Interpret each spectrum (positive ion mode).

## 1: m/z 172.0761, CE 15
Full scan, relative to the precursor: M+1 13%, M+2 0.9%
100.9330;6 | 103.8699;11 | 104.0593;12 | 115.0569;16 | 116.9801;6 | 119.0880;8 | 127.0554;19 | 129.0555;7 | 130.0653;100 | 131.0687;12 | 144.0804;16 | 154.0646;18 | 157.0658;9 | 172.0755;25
Ion C11H10NO+, likely [M+H]+ of C11H9NO; structure open. RT = 225 s.
Assigned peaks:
  172.0755 C11H10NO+ precursor
  154.0646 C11H8N+ (loss of H2O)
  144.0804 C10H10N+ (loss of CO)
  130.0653 C9H8N+ (loss of C2H2O)
  127.0554 C10H7+ (loss of CH3NO)

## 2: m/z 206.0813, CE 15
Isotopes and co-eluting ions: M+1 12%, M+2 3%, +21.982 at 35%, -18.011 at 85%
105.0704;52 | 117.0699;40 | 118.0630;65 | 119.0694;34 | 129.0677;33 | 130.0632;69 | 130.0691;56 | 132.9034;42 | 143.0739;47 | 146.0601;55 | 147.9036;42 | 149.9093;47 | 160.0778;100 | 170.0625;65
The ion is C11H12NO3+. RT = 199 s

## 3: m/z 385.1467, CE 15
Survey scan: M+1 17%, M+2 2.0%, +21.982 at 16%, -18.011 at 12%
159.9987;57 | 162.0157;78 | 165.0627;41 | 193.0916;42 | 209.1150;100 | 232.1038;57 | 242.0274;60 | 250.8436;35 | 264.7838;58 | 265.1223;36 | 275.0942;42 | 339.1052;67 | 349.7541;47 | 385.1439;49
The ion is C16H26NaO9+. A better scan would help confirm this. Some main peaks are unassigned, so the spectrum may be mixed. RT = 203 s

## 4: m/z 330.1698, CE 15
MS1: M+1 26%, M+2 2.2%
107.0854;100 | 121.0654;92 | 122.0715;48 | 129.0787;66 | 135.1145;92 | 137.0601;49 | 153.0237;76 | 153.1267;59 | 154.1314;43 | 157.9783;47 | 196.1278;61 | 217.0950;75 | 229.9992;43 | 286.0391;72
Best ion formula, uncertain: C19H24NO4+. Some main peaks are unassigned, so the spectrum may be mixed. RT = 207 s

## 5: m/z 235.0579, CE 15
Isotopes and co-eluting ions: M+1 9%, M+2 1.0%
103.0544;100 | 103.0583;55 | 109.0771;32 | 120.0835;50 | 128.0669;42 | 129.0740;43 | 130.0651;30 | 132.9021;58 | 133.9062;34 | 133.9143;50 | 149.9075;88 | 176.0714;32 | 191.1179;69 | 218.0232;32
By mass alone: 130.0651 C9H8N+, 103.0544 C8H7+. Often a marker: 130.0651 (indole methylene); isomers are possible. RT = 195 s

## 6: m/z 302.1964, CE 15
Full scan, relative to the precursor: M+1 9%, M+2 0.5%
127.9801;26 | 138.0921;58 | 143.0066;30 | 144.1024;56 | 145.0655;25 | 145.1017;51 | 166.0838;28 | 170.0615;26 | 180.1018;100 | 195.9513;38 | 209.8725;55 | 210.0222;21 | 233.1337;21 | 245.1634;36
Best ion formula, uncertain: C15H28NO5+. Another ion of the same compound would help confirm this. Some main peaks are unassigned, so the spectrum may be mixed. RT = 215 s

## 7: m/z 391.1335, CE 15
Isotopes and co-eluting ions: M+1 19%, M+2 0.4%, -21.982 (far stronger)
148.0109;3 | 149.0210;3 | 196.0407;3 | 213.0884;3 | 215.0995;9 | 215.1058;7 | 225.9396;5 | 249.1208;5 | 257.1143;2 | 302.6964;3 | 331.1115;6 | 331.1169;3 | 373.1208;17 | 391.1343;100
Precursor loses C2H4O2 to 331.1115, C6H8O6 to 215.0995. RT = 243 s

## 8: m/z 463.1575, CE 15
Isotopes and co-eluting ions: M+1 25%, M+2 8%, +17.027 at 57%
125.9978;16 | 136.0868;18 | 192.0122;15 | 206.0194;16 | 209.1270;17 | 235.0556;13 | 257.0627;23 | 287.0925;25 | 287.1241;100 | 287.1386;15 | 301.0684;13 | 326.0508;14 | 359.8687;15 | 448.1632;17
Ion C21H28NaO10+, likely [M+Na]+ of C21H28O10; structure open. A better scan would help confirm this. RT = 188 s.
Ranked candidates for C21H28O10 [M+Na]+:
  0.40 gamma-CEHC glucuronide, Cc1c(OC2OC(C(=O)O)C(O)C(O)C2O)cc2c(c1C)OC(C)(CCC(=O)O)CC2
  0.60 not listed
Assigned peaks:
  301.0684 C14H14NaO6+ (loss of C7H14O4)
  287.1241 C15H20NaO4+ (loss of C6H8O6)
  287.0925 C16H15O5+ (loss of C5H13NaO5)
  257.0627 C9H14NaO7+

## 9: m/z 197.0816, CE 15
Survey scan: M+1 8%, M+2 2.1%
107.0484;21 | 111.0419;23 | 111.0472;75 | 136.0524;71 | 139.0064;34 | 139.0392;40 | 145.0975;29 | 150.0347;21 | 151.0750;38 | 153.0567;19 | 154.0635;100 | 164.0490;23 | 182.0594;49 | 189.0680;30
Best ion formula, uncertain: C10H13O4+. Some main peaks are unassigned, so the spectrum may be mixed. RT = 249 s

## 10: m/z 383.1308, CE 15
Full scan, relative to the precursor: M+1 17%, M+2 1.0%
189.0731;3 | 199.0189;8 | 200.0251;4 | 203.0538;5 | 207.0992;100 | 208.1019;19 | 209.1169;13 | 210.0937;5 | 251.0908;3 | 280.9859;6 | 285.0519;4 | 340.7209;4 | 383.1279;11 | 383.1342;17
Best ion formula, uncertain: C16H24NaO9+. RT = 224 s.
Assigned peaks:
  383.1342 C16H24NaO9+ precursor
  383.1279 C16H24NaO9+ precursor
  209.1169 C12H17O3+ (loss of C4H7NaO6)
  207.0992 C10H16NaO3+ (loss of C6H8O6)

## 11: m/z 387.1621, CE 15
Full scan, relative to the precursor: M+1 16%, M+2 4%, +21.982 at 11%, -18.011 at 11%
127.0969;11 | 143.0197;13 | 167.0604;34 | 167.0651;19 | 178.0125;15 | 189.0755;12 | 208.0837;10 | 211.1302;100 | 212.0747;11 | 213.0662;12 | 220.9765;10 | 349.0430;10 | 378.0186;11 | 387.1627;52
Ion C16H28NaO9+, likely [M+Na]+ of C16H28O9; structure open. A better scan would help confirm this. RT = 195 s.
Assigned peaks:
  387.1627 C16H28NaO9+ precursor
  211.1302 C10H20NaO3+ (loss of C6H8O6)
  189.0755 C8H13O5+ (loss of C8H15NaO4)
  143.0197 C2H7O7+

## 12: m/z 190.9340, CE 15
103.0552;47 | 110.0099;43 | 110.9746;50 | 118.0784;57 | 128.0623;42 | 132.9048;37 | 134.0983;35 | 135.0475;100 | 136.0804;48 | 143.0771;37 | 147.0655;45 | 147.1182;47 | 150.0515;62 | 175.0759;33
No confident match or formula. The spectrum may be mixed. RT = 235 s

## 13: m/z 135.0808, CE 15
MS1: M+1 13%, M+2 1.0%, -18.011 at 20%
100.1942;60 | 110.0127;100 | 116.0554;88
The ion is C9H11O+. May be an in-source fragment. Some main peaks are unassigned, so the spectrum may be mixed. RT = 213 s

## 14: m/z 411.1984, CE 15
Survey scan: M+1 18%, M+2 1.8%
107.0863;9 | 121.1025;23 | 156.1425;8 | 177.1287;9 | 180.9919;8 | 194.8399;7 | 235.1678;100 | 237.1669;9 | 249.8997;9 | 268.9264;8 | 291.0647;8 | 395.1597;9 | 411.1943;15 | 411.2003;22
Precursor loses C6H8O6 to 235.1678. By mass alone: 121.1025 C9H13+, 107.0863 C8H11+. RT = 206 s

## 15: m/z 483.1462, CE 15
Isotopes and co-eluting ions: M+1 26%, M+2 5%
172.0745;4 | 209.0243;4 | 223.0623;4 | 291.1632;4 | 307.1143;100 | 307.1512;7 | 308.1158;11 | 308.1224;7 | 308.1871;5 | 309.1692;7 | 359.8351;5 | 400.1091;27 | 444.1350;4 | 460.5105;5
Best ion formula, uncertain: C20H28NaO12+. A better scan would help confirm this. RT = 198 s.
Assigned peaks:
  307.1512 C15H24NaO5+ (loss of C5H4O7)
  307.1143 C14H20NaO6+ (loss of C6H8O6)

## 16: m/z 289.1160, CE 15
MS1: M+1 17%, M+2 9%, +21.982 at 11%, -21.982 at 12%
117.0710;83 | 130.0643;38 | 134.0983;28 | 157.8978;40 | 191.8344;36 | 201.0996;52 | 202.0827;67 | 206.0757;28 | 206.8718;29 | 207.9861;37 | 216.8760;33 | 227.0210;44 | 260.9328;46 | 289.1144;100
By mass alone: 117.0710 C9H9+. RT = 203 s

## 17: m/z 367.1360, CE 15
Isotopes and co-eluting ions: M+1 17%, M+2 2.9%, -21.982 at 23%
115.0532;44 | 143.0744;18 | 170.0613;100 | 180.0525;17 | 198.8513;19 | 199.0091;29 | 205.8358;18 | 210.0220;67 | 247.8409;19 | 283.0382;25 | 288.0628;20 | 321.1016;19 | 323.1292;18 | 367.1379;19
The ion is C16H24NaO8+. Another ion of the same compound would help confirm this. Some main peaks are unassigned, so the spectrum may be mixed. RT = 216 s

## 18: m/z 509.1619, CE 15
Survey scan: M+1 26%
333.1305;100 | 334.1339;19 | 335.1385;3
Best ion formula, uncertain: C22H30NaO12+. RT = 246 s.
Assigned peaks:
  333.1305 C16H22NaO6+ (loss of C6H8O6)

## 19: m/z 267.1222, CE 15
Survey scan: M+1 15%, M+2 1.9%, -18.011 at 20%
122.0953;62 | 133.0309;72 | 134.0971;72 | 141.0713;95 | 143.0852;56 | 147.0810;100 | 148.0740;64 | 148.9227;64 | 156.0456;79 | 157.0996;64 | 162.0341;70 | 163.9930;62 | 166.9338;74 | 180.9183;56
Best ion formula, uncertain: C14H19O5+. Some main peaks are unassigned, so the spectrum may be mixed. RT = 200 s

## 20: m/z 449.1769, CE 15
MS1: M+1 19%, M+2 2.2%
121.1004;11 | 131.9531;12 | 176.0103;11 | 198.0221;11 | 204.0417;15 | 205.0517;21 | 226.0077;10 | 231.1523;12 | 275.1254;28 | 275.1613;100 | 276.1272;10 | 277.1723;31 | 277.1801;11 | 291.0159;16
Ion C21H30NaO9+, likely [M+Na]+ of C21H30O9; structure open. A better scan would help confirm this. RT = 196 s.
Assigned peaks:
  275.1613 C15H24NaO3+ (loss of C6H6O6)
  275.1254 C14H20NaO4+ (loss of C7H10O5)
  121.1004 C9H13+

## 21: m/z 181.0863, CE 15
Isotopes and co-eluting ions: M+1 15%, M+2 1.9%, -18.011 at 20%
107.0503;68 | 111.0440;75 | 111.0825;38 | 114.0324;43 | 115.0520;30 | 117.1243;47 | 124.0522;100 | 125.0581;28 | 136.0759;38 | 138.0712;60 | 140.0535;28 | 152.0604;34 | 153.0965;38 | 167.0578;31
The ion is C10H13O3+. Some main peaks are unassigned, so the spectrum may be mixed. RT = 211 s

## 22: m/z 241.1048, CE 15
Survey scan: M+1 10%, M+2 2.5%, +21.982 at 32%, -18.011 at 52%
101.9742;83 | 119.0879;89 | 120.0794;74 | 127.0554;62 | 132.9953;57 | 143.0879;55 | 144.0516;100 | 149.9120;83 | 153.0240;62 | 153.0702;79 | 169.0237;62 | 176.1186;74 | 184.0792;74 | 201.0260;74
By mass alone: 169.0237 C6H5N2O4+, 127.0554 C10H7+. RT = 192 s

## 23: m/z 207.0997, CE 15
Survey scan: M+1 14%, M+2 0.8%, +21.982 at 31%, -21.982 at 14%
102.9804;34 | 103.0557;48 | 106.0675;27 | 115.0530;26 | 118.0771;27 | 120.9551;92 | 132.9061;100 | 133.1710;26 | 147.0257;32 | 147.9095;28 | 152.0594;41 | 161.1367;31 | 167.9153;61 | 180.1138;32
Best ion formula, uncertain: C12H15O3+. A better scan would help confirm this. Some main peaks are unassigned, so the spectrum may be mixed. RT = 226 s

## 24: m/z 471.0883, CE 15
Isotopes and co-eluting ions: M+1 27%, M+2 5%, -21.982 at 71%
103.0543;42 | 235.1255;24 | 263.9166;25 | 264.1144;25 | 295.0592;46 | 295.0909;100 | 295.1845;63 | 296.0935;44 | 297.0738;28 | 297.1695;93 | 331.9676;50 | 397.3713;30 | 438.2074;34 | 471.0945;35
Best ion formula, uncertain: C21H20NaO11+. A better scan would help confirm this. Some main peaks are unassigned, so the spectrum may be mixed. RT = 227 s

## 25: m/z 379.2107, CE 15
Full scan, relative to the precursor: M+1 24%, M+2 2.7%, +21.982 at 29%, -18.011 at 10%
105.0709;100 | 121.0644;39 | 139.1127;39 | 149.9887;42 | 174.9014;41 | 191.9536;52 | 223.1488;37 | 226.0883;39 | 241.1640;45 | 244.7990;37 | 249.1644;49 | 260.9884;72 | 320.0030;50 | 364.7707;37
Best ion formula, uncertain: C21H31O6+. A better scan would help confirm this. Some main peaks are unassigned, so the spectrum may be mixed. RT = 249 s

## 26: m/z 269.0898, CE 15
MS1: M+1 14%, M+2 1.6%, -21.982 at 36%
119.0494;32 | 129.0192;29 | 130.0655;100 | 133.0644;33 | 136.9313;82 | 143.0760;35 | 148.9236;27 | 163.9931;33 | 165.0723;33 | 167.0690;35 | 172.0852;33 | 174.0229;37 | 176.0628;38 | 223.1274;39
Best ion formula, uncertain: C13H14N2NaO3+. Another ion of the same compound would help confirm this. Some main peaks are unassigned, so the spectrum may be mixed. RT = 223 s

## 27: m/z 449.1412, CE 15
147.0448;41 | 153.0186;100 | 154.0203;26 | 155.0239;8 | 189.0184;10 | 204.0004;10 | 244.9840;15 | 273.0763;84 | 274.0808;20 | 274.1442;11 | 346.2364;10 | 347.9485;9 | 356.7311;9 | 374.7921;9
Ion C20H26NaO10+, likely [M+Na]+ of C20H26O10; structure open. A better scan would help confirm this. The spectrum may be mixed. RT = 233 s.
Assigned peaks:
  273.0763 C15H13O5+ (loss of C5H13NaO5)
  153.0186 C7H5O4+
  147.0448 C9H7O2+

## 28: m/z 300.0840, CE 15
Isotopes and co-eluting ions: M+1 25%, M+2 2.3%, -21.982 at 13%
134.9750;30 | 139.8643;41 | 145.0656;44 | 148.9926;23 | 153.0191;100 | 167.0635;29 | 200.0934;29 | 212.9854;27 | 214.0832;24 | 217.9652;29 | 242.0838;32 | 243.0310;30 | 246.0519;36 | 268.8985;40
Precursor loses 3 H2O to 246.0519, C3H2O3 to 214.0832. RT = 247 s

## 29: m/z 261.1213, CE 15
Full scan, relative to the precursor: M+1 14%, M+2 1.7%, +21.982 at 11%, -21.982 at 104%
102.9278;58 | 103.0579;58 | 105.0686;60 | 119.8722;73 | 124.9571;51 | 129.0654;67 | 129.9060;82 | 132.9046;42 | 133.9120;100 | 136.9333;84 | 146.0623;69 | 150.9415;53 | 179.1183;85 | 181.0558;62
The ion is C12H18N2NaO3+. Another ion of the same compound would help confirm this. Some main peaks are unassigned, so the spectrum may be mixed. RT = 251 s

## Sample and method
Acquired on: Waters SYNAPT G2-S
